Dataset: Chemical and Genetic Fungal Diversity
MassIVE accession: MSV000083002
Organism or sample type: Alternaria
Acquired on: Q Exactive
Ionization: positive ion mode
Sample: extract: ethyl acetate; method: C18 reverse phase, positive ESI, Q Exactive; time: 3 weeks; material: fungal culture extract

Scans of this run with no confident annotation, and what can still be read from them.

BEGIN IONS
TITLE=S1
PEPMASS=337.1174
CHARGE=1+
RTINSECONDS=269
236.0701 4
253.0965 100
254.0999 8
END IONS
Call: Tentative composition C19H17N2O4+.
Structure candidates for C19H16N2O4 [M+H]+, most likely first: 0.40 Cyclopiamide D, CC(=O)CC(=O)N1C(=O)c2c(cc3cccc4c3c2C(=O)N4)C1(C)C; 0.10 Aspergilline L, CC(=O)CC(=O)N1C(=O)c2c3c(cc4cccc1c24)C(C)(C)NC3=O; 0.50 something else
Annotated peaks: 236.0701 C15H10NO2+; 253.0965 C15H13N2O2+

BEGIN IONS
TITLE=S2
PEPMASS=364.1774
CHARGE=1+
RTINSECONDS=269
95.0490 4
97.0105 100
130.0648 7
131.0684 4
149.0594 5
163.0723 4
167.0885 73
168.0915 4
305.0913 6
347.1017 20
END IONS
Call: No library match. Candidate ion formulas, none certain: C16H30NO6S+ 0.43. Small ions: 130.0648 C9H8N+.

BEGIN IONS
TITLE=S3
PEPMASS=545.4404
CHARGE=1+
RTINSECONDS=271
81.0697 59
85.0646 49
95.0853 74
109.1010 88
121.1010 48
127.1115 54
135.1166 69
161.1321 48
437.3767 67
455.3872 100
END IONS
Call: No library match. Candidate ion formulas, none certain: C31H61O7+ 0.77; C32H57N4O3+ 0.17. The first would be C31H60O7 as [M+H]+. Under C31H61O7+: assigned ions: 455.3872 C31H51O2+, 161.1321 C12H17+, 135.1166 C10H15+, 127.1115 C8H15O+, 109.1010 C8H13+, 95.0853 C7H11+, 85.0646 C5H9O+, 81.0697 C6H9+.
